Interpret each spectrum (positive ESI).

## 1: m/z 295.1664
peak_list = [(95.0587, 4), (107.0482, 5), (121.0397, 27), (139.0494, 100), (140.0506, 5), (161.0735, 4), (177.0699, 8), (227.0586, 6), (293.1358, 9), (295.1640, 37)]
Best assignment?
Candidate ion formulas, none certain: C15H23N2O4+ (score 0.39, explains 72%). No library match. It comes off at 214 s.

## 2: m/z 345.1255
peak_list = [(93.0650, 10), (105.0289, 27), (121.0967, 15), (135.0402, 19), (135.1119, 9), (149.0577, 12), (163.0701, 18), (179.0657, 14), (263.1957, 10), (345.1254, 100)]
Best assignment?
Candidate ion formulas, none certain: C12H22N2NaO8+ (score 0.12, explains 76%). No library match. It comes off at 291 s.

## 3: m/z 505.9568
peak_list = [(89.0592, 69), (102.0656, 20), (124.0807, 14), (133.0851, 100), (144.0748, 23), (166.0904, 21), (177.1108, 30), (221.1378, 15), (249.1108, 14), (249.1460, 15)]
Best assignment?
Fragments with one fitting formula: 89.0592 C4H9O2+. Formula: undetermined. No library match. It comes off at 246 s.

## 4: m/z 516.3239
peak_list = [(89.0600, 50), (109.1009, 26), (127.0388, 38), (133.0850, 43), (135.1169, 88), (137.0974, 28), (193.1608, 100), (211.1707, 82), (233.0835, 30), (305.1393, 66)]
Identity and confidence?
Fragments with one fitting formula: 89.0600 C4H9O2+. Formula: undetermined. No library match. It comes off at 231 s.

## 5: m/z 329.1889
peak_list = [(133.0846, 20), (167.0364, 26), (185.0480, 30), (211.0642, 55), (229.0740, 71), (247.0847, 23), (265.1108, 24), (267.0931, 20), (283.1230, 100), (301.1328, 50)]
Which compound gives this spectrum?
Likely metal adduct ion. It comes off at 208 s.

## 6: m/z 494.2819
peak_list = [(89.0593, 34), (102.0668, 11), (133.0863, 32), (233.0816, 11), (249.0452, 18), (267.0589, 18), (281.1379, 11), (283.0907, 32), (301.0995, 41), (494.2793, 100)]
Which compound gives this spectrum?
Fragments with one fitting formula: 89.0593 C4H9O2+. Formula: undetermined. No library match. It comes off at 228 s.

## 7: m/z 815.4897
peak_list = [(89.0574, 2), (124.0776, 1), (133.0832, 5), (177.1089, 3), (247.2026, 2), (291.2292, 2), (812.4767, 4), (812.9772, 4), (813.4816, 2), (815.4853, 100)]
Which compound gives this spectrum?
Fragments with one fitting formula: 124.0776 C7H10NO+. Formula: undetermined. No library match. It comes off at 385 s.

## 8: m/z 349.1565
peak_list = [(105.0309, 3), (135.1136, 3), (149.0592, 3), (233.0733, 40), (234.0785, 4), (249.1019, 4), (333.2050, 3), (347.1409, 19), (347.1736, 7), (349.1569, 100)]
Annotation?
Candidate ion formulas, none certain: C21H21N2O3+ (score 0.25, explains 70%). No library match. It comes off at 274 s.

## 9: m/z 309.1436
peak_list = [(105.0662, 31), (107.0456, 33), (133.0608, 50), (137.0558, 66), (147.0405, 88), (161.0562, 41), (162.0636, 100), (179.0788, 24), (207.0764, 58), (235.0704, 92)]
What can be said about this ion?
Reads as calcium adduct ion (CaC12H29O4S+). It comes off at 307 s.

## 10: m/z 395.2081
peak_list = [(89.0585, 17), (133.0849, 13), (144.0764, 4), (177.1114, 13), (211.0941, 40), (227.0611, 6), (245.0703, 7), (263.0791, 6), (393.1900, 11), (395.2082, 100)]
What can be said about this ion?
C19H32NaO7+; most likely C19H32O7 as [M+Na]+. No structure assigned. Class: Fatty Acyls. This ion alone may not settle the call. It comes off at 215 s.
Peak assignments: m/z 395.2082 C19H32NaO7+ precursor; m/z 211.0941 C9H16NaO4+ loss of C10H16O3; m/z 177.1114 C8H17O4+; m/z 133.0849 C6H13O3+; m/z 89.0585 C4H9O2+

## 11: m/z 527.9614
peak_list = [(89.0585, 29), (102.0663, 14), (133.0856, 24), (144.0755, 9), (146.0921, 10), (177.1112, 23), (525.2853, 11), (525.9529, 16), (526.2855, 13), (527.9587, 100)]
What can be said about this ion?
Fragments with one fitting formula: 89.0585 C4H9O2+. Formula: undetermined. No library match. It comes off at 247 s.

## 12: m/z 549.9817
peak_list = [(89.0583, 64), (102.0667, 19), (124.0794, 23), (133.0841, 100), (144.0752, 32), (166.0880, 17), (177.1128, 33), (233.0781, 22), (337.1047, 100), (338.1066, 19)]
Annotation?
Fragments with one fitting formula: 144.0752 C5H10N3O2+, 89.0583 C4H9O2+. Formula: undetermined. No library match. It comes off at 249 s.

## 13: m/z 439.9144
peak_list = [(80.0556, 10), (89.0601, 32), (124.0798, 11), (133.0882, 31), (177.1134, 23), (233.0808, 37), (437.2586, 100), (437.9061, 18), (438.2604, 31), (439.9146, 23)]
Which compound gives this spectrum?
Fragments with one fitting formula: 89.0601 C4H9O2+. Formula: undetermined. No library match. It comes off at 239 s.

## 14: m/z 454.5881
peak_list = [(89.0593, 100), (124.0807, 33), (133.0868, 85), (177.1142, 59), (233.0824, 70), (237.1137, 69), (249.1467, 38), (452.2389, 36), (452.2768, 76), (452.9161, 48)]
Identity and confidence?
Fragments with one fitting formula: 89.0593 C4H9O2+. Formula: undetermined. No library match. It comes off at 241 s.

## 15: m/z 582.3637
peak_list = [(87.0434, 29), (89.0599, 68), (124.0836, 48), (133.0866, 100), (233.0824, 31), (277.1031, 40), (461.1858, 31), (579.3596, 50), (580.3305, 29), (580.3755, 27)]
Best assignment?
Fragments with one fitting formula: 89.0599 C4H9O2+, 87.0434 C4H7O2+. Formula: undetermined. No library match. It comes off at 236 s.

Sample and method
Organism: Homo sapiens
MS platform: maXis
Clinical group: pregnant
Material: rectal swab
Method: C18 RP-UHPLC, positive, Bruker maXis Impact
Treatment: after probiotic supplement
Dataset: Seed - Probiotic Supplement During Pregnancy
Keywords: vaginal swabs, rectal swabs, urine, probiotic, pregnant
